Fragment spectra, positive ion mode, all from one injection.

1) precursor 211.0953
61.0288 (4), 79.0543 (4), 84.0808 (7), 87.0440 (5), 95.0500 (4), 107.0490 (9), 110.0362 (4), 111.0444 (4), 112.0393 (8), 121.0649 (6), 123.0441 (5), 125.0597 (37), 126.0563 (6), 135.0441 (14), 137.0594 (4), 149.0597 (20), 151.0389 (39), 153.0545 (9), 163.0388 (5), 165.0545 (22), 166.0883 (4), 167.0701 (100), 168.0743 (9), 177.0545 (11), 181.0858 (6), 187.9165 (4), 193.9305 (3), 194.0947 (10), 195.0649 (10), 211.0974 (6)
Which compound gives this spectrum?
Ion formula probably C11H15O4+. Possibly formed in the source. Observed at 0.7 min.
Peak formulas, by exact mass: 61.0288: C2H5O2+ loss of C9H10O2; 87.0440: C4H7O2+ loss of C7H8O2; 95.0500: C6H7O+ loss of C5H8O3; 107.0490: C7H7O+ loss of C4H8O3; 111.0444: C6H7O2+ loss of C5H8O2; 121.0649: C8H9O+ loss of C3H6O3; 123.0441: C7H7O2+ loss of C4H8O2; 125.0597: C7H9O2+ loss of C4H6O2; 135.0441: C8H7O2+ loss of C3H8O2; 149.0597: C9H9O2+ loss of C2H6O2; 151.0389: C8H7O3+ loss of C3H8O; 153.0545: C8H9O3+ loss of C3H6O; 163.0388: C9H7O3+ loss of C2H8O; 165.0545: C9H9O3+ loss of C2H6O; 167.0701: C9H11O3+ loss of C2H4O; 177.0545: C10H9O3+ loss of CH6O; 181.0858: C10H13O3+ loss of CH2O; 195.0649: C10H11O4+ loss of CH4; 211.0974: precursor

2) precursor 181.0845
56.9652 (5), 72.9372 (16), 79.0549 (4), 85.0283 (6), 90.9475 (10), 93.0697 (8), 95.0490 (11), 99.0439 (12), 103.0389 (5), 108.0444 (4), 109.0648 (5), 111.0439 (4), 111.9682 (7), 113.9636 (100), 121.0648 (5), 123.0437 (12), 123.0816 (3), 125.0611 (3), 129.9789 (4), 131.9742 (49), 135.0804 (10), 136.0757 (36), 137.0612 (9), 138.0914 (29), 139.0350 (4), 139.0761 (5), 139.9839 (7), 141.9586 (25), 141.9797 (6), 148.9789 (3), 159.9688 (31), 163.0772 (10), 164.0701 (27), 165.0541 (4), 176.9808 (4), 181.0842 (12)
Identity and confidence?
Ion formula probably C10H13O3+. A better scan would help confirm this. Much of the strong signal is not assigned to this ion. Observed at 0.7 min.

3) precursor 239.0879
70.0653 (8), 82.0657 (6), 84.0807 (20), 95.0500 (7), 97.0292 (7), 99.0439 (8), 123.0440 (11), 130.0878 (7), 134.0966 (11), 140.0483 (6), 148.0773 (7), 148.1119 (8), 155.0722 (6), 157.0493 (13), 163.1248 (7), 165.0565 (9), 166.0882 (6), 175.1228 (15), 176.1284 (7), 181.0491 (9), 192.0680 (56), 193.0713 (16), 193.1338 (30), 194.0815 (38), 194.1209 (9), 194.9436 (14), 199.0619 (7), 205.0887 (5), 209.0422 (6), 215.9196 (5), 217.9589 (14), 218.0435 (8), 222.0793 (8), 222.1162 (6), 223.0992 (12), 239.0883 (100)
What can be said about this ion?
By mass alone: 97.0292 C5H5O2+, 95.0500 C6H7O+. Observed at 0.7 min.

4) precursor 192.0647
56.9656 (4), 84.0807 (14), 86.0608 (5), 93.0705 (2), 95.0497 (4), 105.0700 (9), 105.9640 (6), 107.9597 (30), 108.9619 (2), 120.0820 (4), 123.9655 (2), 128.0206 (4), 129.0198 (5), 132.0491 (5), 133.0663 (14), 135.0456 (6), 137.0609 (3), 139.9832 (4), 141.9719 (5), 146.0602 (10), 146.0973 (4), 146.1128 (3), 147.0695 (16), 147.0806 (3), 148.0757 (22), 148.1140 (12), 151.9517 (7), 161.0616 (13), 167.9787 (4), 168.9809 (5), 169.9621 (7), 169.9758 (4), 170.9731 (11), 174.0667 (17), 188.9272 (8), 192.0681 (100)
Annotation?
Neutral losses: CO2 to 148.0757, CH2O2 to 146.0602. By mass alone: 137.0609 C8H9O2+, 105.0700 C8H9+, 95.0497 C6H7O+, 93.0705 C7H9+, 86.0608 C4H8NO+, 84.0807 C5H10N+. Possible markers: 84.0807 (lysine or pipecolate immonium). Observed at 0.7 min.

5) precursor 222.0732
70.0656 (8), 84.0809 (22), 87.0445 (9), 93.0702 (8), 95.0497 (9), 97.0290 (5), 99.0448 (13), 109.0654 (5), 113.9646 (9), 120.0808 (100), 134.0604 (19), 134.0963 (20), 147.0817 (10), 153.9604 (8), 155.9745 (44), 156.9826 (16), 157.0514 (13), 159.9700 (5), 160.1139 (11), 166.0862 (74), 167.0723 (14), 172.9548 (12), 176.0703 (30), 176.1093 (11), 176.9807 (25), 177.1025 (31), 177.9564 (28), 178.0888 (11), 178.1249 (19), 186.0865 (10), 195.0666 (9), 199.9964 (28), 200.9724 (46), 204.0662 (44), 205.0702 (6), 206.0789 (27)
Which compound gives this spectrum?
Ion formula probably C9H13NNaO4+. Observed at 0.7 min.

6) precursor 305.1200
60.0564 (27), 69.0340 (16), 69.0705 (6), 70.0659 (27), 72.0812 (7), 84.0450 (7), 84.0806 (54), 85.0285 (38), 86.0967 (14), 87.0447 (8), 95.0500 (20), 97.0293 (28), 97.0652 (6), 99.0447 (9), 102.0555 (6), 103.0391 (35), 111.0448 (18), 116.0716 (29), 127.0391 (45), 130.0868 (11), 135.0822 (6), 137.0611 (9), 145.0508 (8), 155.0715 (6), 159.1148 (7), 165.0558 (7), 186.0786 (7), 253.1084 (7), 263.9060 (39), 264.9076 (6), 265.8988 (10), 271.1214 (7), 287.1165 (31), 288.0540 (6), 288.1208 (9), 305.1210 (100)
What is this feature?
By mass alone: 111.0448 C6H7O2+, 103.0391 C4H7O3+, 102.0555 C4H8NO2+, 99.0447 C5H7O2+, 97.0293 C5H5O2+, 95.0500 C6H7O+, 87.0447 C4H7O2+, 86.0967 C5H12N+, 85.0285 C4H5O2+, 84.0806 C5H10N+, 84.0450 C4H6NO+, 72.0812 C4H10N+, 70.0659 C4H8N+, 69.0705 C5H9+, 69.0340 C4H5O+. Possible markers: 86.0967 (leucine or isoleucine immonium), 84.0806 (lysine or pipecolate immonium), 70.0659 (proline immonium). Observed at 0.7 min.

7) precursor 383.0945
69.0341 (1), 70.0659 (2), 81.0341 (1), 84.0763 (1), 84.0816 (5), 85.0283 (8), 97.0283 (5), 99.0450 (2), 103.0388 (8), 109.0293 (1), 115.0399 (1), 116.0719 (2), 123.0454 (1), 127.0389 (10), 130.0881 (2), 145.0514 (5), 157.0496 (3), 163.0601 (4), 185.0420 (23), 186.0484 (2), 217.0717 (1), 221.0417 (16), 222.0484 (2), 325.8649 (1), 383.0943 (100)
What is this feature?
Neutral losses: C6H10O5 to 221.0417. By mass alone: 103.0388 C4H7O3+, 99.0450 C5H7O2+, 85.0283 C4H5O2+, 84.0816 C5H10N+, 70.0659 C4H8N+, 69.0341 C4H5O+. Possible markers: 84.0816 (lysine or pipecolate immonium). Observed at 0.7 min.

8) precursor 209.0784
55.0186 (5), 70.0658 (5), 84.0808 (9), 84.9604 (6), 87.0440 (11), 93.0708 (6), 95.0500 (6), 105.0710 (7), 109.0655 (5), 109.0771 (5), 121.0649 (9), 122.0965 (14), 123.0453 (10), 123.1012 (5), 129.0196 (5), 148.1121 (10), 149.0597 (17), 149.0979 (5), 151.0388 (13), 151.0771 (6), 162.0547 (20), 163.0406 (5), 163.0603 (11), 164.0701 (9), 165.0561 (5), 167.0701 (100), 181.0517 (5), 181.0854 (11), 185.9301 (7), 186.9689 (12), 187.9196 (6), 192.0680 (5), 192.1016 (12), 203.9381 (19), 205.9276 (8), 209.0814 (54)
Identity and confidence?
By mass alone: 109.0655 C7H9O+, 95.0500 C6H7O+, 93.0708 C7H9+, 87.0440 C4H7O2+. Observed at 0.7 min.

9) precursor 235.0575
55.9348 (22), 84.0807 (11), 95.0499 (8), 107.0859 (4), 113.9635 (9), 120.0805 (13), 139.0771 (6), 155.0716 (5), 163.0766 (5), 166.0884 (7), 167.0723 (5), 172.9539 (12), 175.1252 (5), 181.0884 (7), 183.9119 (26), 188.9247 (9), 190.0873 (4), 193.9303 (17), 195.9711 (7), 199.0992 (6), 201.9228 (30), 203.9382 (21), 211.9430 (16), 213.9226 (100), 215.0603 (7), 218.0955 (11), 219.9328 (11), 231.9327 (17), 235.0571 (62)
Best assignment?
Likely inorganic or metal-containing ion. A better scan would help confirm this. Observed at 0.7 min.

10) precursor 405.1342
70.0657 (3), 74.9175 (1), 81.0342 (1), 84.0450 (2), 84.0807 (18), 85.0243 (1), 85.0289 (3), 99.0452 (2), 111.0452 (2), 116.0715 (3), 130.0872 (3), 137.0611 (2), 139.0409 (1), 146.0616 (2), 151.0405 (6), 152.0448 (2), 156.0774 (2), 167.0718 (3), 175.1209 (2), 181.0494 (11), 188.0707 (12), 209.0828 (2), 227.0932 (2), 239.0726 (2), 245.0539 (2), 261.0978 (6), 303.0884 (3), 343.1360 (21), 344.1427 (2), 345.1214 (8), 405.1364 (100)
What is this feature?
By mass alone: 130.0872 C6H12NO2+, 116.0715 C5H10NO2+, 111.0452 C6H7O2+, 99.0452 C5H7O2+, 85.0289 C4H5O2+, 84.0807 C5H10N+, 84.0450 C4H6NO+, 81.0342 C5H5O+, 70.0657 C4H8N+. Possible markers: 84.0807 (lysine or pipecolate immonium), 70.0657 (proline immonium). Observed at 0.7 min.

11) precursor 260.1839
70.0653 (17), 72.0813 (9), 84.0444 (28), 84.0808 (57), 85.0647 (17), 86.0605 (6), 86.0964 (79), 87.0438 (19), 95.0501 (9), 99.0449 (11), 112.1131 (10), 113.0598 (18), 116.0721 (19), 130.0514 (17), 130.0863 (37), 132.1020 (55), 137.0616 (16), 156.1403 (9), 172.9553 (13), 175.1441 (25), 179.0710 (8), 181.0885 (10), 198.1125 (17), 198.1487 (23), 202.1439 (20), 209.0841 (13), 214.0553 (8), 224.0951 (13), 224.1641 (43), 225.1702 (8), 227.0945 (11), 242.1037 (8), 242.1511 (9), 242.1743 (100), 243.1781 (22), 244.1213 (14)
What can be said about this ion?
Neutral losses: H2O to 242.1743, 2 H2O to 224.1641. Formula candidates: C13H26NO4+ (76% of fragment height). If right, neutral C13H25NO4, [M+H]+. Assuming C13H26NO4+: fragments: 242.1743 C13H24NO3+, 224.1641 C13H22NO2+, 202.1439 C10H20NO3+, 198.1487 C11H20NO2+, 198.1125 C10H16NO3+, 132.1020 C6H14NO2+, 130.0863 C6H12NO2+, 113.0598 C6H9O2+, 112.1131 C7H14N+, 99.0449 C5H7O2+, 95.0501 C6H7O+, 87.0438 C4H7O2+, 86.0964 C5H12N+, 86.0605 C4H8NO+, 85.0647 C5H9O+, 84.0808 C5H10N+, 84.0444 C4H6NO+, 72.0813 C4H10N+, 70.0653 C4H8N+. Observed at 0.7 min.

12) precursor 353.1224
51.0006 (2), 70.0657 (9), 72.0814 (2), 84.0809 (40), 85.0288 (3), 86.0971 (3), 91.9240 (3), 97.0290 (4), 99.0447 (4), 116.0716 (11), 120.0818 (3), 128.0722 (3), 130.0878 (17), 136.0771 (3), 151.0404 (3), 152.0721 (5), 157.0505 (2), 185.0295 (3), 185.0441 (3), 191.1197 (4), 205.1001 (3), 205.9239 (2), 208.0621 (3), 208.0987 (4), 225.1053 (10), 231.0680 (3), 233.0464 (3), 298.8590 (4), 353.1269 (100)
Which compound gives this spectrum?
By mass alone: 120.0818 C8H10N+, 116.0716 C5H10NO2+, 99.0447 C5H7O2+, 97.0290 C5H5O2+, 86.0971 C5H12N+, 85.0288 C4H5O2+, 84.0809 C5H10N+, 72.0814 C4H10N+, 70.0657 C4H8N+. Possible markers: 84.0809 (lysine or pipecolate immonium), 70.0657 (proline immonium). Observed at 0.7 min.

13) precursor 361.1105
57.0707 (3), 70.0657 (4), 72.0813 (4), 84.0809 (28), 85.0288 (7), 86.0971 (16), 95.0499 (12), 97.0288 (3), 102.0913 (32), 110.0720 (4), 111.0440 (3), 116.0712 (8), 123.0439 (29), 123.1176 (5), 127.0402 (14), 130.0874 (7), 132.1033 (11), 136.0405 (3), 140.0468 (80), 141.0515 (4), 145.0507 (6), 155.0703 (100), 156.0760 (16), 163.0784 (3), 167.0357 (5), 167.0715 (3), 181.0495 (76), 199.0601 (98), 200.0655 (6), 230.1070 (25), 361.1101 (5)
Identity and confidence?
By mass alone: 130.0874 C6H12NO2+, 116.0712 C5H10NO2+, 95.0499 C6H7O+, 86.0971 C5H12N+, 85.0288 C4H5O2+, 84.0809 C5H10N+. Possible markers: 86.0971 (leucine or isoleucine immonium), 84.0809 (lysine or pipecolate immonium). Observed at 0.7 min.

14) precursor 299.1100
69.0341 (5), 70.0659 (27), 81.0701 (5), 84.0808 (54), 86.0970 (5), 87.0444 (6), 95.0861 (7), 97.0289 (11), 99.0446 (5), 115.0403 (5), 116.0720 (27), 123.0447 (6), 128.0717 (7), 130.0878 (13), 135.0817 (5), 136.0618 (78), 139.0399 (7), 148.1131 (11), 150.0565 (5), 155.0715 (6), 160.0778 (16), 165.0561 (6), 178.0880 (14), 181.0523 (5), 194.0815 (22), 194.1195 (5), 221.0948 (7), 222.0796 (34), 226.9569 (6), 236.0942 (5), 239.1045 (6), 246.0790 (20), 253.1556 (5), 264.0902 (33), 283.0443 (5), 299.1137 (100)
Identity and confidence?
By mass alone: 123.0447 C7H7O2+, 99.0446 C5H7O2+, 97.0289 C5H5O2+, 95.0861 C7H11+, 87.0444 C4H7O2+, 86.0970 C5H12N+, 84.0808 C5H10N+, 81.0701 C6H9+, 70.0659 C4H8N+, 69.0341 C4H5O+. Possible markers: 84.0808 (lysine or pipecolate immonium), 70.0659 (proline immonium). Observed at 0.7 min.

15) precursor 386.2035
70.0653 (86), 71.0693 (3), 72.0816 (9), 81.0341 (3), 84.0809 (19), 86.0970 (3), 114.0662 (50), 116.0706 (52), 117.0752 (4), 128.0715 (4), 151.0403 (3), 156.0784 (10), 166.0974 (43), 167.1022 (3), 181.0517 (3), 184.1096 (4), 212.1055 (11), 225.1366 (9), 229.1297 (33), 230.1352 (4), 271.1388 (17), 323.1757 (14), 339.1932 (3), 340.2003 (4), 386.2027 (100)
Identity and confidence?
Ion formula probably C16H28N5O6+. A better scan would help confirm this. Observed at 0.7 min.
Peak formulas, by exact mass: 70.0653: C4H8N+; 72.0816: C4H10N+; 84.0809: C5H10N+; 114.0662: C4H8N3O+; 116.0706: C5H10NO2+; 128.0715: C6H10NO2+; 166.0974: C8H12N3O+; 225.1366: C12H19NO3+•; 229.1297: C9H17N4O3+ loss of C7H11NO3; 271.1388: C11H19N4O4+ loss of C5H9NO2; 340.2003: C15H26N5O4+ loss of CH2O2; 386.2027: precursor

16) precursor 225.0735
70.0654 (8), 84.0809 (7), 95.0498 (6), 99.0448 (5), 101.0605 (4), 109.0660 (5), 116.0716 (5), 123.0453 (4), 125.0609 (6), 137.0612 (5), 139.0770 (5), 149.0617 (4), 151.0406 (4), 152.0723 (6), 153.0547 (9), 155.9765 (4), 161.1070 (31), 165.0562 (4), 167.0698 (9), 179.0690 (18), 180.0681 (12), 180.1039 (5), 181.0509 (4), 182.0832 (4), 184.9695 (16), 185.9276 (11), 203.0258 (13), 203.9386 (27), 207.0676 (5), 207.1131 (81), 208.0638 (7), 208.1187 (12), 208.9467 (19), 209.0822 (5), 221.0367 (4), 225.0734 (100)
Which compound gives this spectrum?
Neutral losses: CH2O2 to 179.0690. By mass alone: 125.0609 C7H9O2+, 99.0448 C5H7O2+, 95.0498 C6H7O+, 70.0654 C4H8N+. Observed at 0.7 min.

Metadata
Organism: Homo sapiens
Acquired on: Q Exactive
Preparation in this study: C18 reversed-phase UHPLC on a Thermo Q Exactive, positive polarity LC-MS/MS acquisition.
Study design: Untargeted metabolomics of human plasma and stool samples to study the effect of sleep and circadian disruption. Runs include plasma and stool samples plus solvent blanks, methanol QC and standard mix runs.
Material: feces
Method: C18 RP-UHPLC, positive mode, Q Exactive
Title: ONR HumanStudy
